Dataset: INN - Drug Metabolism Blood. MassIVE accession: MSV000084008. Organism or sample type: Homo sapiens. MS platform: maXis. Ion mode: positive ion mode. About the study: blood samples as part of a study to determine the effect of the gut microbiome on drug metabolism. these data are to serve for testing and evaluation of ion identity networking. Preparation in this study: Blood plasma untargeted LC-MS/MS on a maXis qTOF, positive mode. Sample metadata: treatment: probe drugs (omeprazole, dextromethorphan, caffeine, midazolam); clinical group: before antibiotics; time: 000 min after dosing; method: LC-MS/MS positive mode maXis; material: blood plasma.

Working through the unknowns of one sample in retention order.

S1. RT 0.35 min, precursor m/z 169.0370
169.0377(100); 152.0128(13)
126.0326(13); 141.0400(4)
Ion formula C5H5N4O3+; adduct and structure open.

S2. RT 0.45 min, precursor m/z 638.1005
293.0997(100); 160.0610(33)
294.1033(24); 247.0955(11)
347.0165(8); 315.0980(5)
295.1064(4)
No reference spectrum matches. Candidate ion formulas, none certain: C26H24NO18+, score 0.32.

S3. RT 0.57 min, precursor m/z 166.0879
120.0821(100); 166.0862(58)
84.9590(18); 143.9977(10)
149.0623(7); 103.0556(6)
Fragment formulas: 120.0821 C8H10N+, 103.0556 C8H7+. [M+H]+ of C9H11NO2, probably Phenylalanine, NC(Cc1ccccc1)C(=O)O. Class: Carboxylic acids and derivatives. Confidence 0.90.
Ranked candidates for C9H11NO2 [M+H]+: Phenylalanine, NC(Cc1ccccc1)C(=O)O: 0.90; other: 0.10

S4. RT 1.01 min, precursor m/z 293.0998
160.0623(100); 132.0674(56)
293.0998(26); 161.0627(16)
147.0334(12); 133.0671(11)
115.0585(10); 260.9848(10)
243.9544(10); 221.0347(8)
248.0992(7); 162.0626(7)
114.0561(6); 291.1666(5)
[M+H]+ of C10H16N2O8, probably EDTA, O=C(O)CN(CCN(CC(=O)O)CC(=O)O)CC(=O)O. Class: Carboxylic acids and derivatives. Confidence 0.89.
Ranked candidates for C10H16N2O8 [M+H]+: EDTA, O=C(O)CN(CCN(CC(=O)O)CC(=O)O)CC(=O)O: 0.89; other: 0.11

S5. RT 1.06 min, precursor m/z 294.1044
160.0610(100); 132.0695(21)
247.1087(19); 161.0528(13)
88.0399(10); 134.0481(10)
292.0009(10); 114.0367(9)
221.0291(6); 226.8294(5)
Tentatively EDTA, O=C(O)CN(CCN(CC(=O)O)CC(=O)O)CC(=O)O (C10H16N2O8, [M+H]+). What was isolated is the M+1 isotope of that ion. Confidence 0.57.

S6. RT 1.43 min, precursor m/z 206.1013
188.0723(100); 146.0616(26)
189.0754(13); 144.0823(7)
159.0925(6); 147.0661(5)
[M+H]+ of C11H12N2O2, probably Tryptophan, NC(Cc1c[nH]c2ccccc12)C(=O)O. What was isolated is the M+1 isotope of that ion. Confidence 0.71.

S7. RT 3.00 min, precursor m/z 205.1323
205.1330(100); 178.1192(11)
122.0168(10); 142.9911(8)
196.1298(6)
Ion formula C10H18N2NaO+; adduct and structure open. A better scan would help confirm this.

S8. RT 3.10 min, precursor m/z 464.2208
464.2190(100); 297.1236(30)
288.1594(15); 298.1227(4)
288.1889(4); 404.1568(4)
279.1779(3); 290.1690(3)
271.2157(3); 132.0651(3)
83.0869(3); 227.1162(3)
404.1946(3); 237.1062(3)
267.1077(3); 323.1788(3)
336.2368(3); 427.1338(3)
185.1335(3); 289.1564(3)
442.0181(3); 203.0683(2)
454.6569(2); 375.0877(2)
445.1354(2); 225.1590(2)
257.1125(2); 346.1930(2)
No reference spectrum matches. Formula: undetermined. Losses from the precursor: C6H8O6 to 288.1889. By mass alone: 132.0651 C5H10NO3+, 83.0869 C6H11+.

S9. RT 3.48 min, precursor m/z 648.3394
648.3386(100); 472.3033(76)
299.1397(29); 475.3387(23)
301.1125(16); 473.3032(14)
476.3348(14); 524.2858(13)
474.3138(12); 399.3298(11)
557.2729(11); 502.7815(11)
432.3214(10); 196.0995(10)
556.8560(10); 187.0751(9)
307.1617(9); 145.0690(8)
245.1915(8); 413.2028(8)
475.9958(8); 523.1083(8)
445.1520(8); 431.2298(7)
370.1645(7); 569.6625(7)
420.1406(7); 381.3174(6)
Ion formula probably C32H51NNaO11+. A better scan would help confirm this. Confidence 0.79.
Ranked candidates for C32H51NO11 [M+Na]+: CC(CCC(=O)NCC(=O)O)C1CCC2C3CCC4CC(OC5OC(C(=O)O)C(O)C(O)C5O)CCC4(C)C3CC(O)C12C (in silico): 0.06; Glycochenodeoxycholic acid 3-glucuronide, CC(CCC(=O)NCC(=O)O)C1CCC2C3C(O)CC4CC(OC5OC(C(=O)O)C(O)C(O)C5O)CCC4(C)C3CCC12C: 0.04; other: 0.90

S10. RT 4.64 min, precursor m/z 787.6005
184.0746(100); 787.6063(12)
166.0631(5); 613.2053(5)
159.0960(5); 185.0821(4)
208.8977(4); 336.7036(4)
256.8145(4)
Ion formula probably C44H85NO8P+. What was isolated is the M+1 isotope of that ion. Confidence 0.65.

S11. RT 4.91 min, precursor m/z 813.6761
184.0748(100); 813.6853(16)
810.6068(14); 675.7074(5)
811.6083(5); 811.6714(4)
Ion C47H94N2O6P+, likely [M+H]+ of C47H93N2O6P; structure open. A better scan would help confirm this. Confidence 0.79.

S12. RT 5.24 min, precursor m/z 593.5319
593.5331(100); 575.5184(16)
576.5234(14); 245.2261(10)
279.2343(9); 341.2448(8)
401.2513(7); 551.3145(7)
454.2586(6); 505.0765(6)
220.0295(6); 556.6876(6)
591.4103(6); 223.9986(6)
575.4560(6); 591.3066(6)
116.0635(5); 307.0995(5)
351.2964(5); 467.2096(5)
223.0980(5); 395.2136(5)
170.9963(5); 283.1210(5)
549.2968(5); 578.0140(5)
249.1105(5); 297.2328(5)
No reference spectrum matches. Candidate ion formulas, none certain: C36H69N2O4+, score 0.11. Losses from the precursor: H2O to 575.5184.

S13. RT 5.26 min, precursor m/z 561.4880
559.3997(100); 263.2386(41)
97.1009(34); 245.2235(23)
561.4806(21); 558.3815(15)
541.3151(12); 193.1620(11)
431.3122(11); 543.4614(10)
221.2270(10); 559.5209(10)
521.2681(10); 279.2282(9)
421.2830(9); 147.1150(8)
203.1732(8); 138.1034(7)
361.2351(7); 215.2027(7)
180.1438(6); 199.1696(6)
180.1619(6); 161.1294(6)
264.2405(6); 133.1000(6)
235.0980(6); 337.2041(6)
Ion formula probably C36H65O4+.

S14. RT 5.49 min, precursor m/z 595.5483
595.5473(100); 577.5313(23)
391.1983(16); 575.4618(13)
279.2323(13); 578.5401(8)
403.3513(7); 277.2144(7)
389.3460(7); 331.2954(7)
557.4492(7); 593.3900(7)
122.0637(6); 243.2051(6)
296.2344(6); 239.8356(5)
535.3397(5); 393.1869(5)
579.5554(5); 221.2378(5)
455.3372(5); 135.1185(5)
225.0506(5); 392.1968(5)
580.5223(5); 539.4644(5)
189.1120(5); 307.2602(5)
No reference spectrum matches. Formula: undetermined. By mass alone: 135.1185 C10H15+.

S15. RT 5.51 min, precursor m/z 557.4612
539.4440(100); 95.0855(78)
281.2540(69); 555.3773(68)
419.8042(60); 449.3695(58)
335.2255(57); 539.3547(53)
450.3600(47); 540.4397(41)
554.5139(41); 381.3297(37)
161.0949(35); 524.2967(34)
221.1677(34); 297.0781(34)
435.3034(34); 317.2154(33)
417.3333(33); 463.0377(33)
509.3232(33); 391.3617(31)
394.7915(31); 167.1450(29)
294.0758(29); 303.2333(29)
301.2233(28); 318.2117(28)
Ion formula probably C36H61O4+. A better scan would help confirm this.

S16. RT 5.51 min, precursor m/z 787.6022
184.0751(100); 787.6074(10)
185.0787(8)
Ion formula probably C44H85NO8P+. Class: Glycerophospholipids. What was isolated is the M+1 isotope of that ion. Confidence 0.85.

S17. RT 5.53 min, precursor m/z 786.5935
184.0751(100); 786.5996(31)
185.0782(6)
Ion formula probably C44H85NO8P+. Class: Glycerophospholipids. Confidence 0.86.

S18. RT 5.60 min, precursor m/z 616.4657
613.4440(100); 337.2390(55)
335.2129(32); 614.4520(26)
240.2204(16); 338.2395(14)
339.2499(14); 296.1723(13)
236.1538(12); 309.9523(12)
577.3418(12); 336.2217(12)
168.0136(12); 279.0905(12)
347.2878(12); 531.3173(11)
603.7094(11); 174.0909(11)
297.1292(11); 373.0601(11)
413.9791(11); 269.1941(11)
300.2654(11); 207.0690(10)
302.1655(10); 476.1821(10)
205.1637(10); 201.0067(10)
Ion formula probably C36H64NaO6+. What was isolated is the M+1 isotope of that ion.

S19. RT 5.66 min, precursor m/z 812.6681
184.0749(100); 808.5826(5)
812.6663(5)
Probably SM 42:3;O2, C47H91N2O6P, as [M+H]+. What was isolated is the M+1 isotope of that ion. Confidence 0.85.
